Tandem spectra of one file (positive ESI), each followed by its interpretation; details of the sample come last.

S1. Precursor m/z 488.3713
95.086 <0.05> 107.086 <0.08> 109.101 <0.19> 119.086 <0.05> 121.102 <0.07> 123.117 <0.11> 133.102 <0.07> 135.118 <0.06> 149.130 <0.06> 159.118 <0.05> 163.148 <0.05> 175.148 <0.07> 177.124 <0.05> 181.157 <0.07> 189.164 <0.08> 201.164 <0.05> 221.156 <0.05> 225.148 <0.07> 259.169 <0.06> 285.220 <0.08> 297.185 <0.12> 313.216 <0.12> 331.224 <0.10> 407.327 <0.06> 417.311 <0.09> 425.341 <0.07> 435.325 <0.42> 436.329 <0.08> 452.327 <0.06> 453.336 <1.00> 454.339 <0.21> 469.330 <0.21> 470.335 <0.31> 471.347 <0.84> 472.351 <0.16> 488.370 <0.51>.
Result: Fragments with one fitting formula: 119.086 C9H11+, 109.101 C8H13+, 107.086 C8H11+, 95.086 C7H11+. Tentative formulas, best first: C28H51NNaO4+ 0.12. Retention time: 7.3 min.

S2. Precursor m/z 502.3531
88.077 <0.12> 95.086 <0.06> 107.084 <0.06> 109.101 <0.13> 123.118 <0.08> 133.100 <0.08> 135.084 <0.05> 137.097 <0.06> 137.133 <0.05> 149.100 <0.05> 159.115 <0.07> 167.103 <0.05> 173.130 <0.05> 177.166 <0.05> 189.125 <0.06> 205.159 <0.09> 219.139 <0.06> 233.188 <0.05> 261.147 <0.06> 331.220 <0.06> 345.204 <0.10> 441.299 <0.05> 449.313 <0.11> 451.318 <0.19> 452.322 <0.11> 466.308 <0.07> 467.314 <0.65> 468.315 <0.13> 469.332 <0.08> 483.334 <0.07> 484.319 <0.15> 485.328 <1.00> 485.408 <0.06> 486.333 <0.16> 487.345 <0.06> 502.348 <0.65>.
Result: Neutral losses: H2O + NH3 to 467.314. Tentative formulas, best first: C30H48NO5+ 0.81. Assuming C30H48NO5+: fragments: 485.328 C30H45O5+, 467.314 C30H43O4+, 441.299 C28H41O4+, 345.204 C21H29O4+, 261.147 C16H21O3+, 219.139 C14H19O2+, 205.159 C14H21O+, 137.133 C10H17+, 109.101 C8H13+, 95.086 C7H11+. Retention time: 7.3 min.

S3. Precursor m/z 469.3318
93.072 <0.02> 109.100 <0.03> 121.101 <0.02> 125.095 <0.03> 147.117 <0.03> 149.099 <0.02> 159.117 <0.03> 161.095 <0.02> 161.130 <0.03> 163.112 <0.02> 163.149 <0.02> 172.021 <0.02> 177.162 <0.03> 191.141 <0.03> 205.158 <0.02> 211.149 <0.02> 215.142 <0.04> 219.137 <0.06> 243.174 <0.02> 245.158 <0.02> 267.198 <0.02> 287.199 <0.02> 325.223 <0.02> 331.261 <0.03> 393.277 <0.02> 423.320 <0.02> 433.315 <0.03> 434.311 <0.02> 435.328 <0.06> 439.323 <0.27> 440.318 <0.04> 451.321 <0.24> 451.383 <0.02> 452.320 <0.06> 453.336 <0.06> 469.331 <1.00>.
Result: Composition C30H45O4+; not identified further. Retention time: 7.4 min.

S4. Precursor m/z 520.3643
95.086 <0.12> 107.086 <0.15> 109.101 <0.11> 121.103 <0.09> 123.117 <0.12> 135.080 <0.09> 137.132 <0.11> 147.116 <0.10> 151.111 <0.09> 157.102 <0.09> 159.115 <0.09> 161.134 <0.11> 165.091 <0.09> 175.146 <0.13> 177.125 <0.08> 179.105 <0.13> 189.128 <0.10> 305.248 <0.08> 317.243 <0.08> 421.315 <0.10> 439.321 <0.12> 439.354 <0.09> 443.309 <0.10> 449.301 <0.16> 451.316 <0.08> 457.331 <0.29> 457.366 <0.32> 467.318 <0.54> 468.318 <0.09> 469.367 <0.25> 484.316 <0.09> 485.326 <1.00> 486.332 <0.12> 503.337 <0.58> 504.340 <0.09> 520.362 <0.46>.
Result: Tentative composition C30H50NO6+. Retention time: 7.4 min.
Peaks:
95.086 C7H11+
107.086 C8H11+
109.101 C8H13+
135.080 C9H11O+
137.132 C10H17+
165.091 C10H13O2+
189.128 C13H17O+
305.248 C20H33O2+
439.321 C29H43O3+ loss of CH7NO3
457.331 C29H45O4+ loss of CH5NO2
467.318 C30H43O4+ loss of 2 H2O + NH3
485.326 C30H45O5+ loss of H2O + NH3
503.337 C30H47O6+ loss of NH3
520.362 C30H50NO6+ precursor
Possible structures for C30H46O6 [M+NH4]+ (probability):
ilexgeninA, CC1CCC2(C(=O)O)CCC3(C)C(=CCC4C5(C)CCC(O)C(C)(C(=O)O)C5CCC43C)C2C1(C)O (18%)
1-Hydroxy-2-oxopomolic acid, CC1CCC2(C(=O)O)CCC3(C)C(=CCC4C5(C)C(O)C(=O)C(O)C(C)(C)C5CCC43C)C2C1(C)O (6%)
something else (76%)

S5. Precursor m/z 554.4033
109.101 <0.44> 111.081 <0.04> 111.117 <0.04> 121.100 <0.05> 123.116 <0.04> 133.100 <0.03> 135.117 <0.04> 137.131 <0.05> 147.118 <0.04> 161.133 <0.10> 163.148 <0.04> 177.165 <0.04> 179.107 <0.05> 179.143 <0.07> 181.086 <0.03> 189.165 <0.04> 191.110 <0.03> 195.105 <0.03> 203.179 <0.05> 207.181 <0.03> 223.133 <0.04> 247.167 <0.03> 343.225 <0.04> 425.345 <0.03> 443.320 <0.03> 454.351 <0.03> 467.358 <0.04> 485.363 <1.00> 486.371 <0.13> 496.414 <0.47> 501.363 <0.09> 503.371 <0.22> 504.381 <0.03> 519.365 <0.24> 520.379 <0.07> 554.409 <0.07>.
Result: Neutral losses: H2O + NH3 to 519.365. Fragments with one fitting formula: 109.101 C8H13+. Tentative formulas, best first: C31H56NO7+ 0.38. Retention time: 7.4 min.

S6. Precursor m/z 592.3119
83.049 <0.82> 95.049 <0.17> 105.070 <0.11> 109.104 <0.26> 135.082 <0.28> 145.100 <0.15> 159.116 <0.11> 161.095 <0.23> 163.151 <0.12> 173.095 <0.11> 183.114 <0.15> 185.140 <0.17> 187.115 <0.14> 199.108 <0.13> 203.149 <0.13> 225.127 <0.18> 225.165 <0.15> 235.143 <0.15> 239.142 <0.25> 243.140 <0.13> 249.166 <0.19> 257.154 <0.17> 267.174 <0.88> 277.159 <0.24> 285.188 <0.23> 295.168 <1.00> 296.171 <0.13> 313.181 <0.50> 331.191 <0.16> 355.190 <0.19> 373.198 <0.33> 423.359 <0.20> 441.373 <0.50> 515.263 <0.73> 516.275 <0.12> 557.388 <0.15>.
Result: C31H46NO10+; most likely C31H42O10 as [M+NH4]+. No structure assigned. Retention time: 7.4 min.
Peaks:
83.049 C5H7O+
95.049 C6H7O+
105.070 C8H9+
159.116 C12H15+
225.127 C16H17O+
239.142 C17H19O+
257.154 C17H21O2+
267.174 C19H23O+
277.159 C20H21O+
295.168 C20H23O2+
313.181 C20H25O3+
331.191 C20H27O4+
355.190 C22H27O4+
515.263 C29H39O8+ loss of C2H7NO2
Possible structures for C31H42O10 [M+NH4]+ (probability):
CC=C(C)C(=O)OC1C(C)=CC23OC2(CC(C)C3OC(C)=O)C(=O)C(C)C(OC(C)=O)C2C(C1OC(C)=O)C2(C)C (8%)
CC=C(C)C(=O)OC1C(C)C(=O)C23CC(C)C(OC(C)=O)C2(C=C(C)C(OC(C)=O)C(OC(C)=O)C2C1C2(C)C)O3 (4%)
something else (88%)

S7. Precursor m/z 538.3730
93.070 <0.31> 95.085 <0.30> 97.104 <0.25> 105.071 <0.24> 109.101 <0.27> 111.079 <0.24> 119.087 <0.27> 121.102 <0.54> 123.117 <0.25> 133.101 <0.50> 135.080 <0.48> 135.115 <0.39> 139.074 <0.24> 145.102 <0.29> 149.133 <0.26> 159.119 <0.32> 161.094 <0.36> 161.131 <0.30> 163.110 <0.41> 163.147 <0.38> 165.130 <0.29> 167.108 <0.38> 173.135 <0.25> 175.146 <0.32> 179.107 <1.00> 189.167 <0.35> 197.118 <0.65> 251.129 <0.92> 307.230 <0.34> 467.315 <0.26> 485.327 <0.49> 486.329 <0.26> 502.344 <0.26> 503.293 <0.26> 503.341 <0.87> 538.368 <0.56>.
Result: Fragments with one fitting formula: 145.102 C11H13+, 109.101 C8H13+, 95.085 C7H11+, 93.070 C7H9+. Retention time: 7.5 min.

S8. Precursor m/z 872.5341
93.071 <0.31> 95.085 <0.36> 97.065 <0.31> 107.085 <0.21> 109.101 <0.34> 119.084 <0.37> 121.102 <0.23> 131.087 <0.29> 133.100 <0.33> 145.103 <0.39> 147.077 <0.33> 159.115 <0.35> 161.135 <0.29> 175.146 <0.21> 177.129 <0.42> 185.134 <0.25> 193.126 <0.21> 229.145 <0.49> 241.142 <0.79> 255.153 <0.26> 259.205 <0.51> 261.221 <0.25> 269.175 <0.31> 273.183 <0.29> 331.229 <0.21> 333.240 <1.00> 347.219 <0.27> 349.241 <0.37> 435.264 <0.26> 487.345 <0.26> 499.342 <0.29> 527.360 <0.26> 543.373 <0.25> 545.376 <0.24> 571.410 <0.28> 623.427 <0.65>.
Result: Fragments with one fitting formula: 109.101 C8H13+, 97.065 C6H9O+, 95.085 C7H11+. Retention time: 7.5 min.

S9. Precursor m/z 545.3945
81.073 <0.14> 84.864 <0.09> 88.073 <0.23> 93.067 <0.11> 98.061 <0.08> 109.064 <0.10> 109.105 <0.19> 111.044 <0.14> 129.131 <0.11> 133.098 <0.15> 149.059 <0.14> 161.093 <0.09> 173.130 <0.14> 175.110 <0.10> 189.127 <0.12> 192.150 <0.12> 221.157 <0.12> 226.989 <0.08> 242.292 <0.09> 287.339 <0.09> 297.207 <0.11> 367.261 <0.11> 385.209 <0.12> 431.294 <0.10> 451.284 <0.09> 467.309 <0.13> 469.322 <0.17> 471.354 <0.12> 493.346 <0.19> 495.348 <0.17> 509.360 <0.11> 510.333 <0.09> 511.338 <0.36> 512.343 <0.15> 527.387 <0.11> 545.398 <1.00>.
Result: Fragments with one fitting formula: 111.044 C6H7O2+, 98.061 C5H8NO+. Retention time: 7.5 min.

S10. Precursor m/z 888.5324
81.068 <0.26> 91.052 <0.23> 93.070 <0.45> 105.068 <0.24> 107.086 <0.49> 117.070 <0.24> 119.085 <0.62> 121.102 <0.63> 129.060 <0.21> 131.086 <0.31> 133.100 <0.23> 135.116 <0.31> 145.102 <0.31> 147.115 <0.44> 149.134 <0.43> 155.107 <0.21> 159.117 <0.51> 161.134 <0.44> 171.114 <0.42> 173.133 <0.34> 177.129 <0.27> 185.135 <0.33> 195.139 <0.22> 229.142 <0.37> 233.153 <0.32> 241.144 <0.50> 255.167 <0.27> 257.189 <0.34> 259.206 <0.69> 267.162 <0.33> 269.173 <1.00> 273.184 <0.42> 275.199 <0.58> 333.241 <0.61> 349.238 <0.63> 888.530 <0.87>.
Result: Fragments with one fitting formula: 173.133 C13H17+, 159.117 C12H15+, 155.107 C9H15O2+, 145.102 C11H13+, 119.085 C9H11+, 117.070 C9H9+, 107.086 C8H11+, 93.070 C7H9+. Retention time: 7.5 min.

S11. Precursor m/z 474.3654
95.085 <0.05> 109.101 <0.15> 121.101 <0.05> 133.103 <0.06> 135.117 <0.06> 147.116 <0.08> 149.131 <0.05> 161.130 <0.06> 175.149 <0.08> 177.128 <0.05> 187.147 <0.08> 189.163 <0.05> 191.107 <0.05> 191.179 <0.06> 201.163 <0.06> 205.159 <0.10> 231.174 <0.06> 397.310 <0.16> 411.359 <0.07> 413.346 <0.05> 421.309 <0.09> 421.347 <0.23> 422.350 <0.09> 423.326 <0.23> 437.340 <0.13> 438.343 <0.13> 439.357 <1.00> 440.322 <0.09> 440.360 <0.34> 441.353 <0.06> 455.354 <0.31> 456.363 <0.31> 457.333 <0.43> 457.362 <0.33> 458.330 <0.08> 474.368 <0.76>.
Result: Composition C30H49O4+; not identified further. The selected precursor is its M+1 isotope peak. Retention time: 7.5 min.

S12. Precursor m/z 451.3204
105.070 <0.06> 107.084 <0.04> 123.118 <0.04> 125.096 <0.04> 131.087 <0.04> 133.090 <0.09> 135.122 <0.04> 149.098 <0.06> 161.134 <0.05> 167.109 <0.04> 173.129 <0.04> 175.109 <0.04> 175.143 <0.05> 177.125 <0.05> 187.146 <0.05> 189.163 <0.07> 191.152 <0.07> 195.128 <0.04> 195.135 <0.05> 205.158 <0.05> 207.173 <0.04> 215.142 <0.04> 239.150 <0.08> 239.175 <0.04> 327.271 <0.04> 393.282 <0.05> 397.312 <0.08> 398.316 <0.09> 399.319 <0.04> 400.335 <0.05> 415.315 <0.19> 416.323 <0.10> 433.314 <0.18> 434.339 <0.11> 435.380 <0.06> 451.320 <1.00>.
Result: Tentative composition C30H43O3+. Retention time: 7.6 min.

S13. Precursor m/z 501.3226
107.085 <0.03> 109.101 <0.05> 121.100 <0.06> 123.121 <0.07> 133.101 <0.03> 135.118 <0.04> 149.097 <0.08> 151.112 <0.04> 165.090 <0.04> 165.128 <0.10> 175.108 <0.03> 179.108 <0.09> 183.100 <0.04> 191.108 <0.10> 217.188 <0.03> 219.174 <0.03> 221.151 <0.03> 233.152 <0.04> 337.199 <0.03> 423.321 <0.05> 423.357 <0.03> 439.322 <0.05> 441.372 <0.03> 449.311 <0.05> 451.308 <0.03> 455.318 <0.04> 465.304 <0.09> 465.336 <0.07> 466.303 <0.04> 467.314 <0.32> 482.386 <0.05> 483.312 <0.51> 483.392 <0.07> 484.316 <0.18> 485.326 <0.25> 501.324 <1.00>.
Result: Composition C30H45O6+; not identified further. Retention time: 7.6 min.

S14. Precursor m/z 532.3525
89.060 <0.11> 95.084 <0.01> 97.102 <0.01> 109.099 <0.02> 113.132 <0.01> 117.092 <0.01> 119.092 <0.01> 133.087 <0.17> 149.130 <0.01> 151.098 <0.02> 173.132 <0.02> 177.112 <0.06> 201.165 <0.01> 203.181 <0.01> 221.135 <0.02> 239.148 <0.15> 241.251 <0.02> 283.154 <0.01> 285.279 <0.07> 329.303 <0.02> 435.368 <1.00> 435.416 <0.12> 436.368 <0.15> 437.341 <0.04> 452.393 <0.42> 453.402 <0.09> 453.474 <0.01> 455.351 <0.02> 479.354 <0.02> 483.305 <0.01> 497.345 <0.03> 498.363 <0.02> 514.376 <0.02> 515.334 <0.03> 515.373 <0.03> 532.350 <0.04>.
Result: Tentatively CCCCCCCCCCCCCCOCCOCCOCCOCCOCCOS(=O)(=O)O or a related isomer (C24H50O9S, [M+NH4]+). Retention time: 7.6 min.
Peaks:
89.060 C4H9O2+
177.112 C8H17O4+
285.279 C18H37O2+
435.368 C24H51O6+ loss of H3NO3S
532.350 C24H54NO9S+ precursor
Possible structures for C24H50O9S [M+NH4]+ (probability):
CCCCCCCCCCCCCCOCCOCCOCCOCCOCCOS(=O)(=O)O (51%)
something else (49%)

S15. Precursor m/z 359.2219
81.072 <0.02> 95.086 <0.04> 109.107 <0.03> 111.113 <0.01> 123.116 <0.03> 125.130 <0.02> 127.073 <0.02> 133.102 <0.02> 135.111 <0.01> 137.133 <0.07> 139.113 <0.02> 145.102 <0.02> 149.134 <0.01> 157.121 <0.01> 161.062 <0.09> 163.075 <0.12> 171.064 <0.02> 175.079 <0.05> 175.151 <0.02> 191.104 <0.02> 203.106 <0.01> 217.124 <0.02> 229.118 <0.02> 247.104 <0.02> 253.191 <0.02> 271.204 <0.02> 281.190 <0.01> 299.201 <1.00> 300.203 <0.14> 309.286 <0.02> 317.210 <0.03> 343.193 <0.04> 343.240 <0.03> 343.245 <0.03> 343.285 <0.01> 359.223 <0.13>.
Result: C22H31O4+; most likely C22H30O4 as [M+H]+. No structure assigned. Retention time: 7.7 min.
Peaks:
95.086 C7H11+
137.133 C10H17+
163.075 C10H11O2+
299.201 C20H27O2+ loss of C2H4O2
359.223 C22H31O4+ precursor

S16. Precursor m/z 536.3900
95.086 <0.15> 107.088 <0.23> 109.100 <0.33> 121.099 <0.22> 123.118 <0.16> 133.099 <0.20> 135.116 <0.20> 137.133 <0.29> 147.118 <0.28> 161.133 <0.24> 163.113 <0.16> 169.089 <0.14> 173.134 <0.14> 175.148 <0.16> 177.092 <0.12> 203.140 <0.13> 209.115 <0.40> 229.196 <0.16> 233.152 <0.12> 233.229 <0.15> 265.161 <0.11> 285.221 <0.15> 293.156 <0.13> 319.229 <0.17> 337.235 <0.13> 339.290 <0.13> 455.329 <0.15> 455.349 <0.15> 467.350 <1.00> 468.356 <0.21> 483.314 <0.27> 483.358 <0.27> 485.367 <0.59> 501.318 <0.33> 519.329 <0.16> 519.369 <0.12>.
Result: Fragments with one fitting formula: 137.133 C10H17+, 95.086 C7H11+. Retention time: 7.7 min.

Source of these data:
Source given for the study: eudicotyledons
Acquired on: Maxis II q-TOF
Preparation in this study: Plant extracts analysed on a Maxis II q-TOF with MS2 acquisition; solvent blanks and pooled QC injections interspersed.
Study: Various plant parts
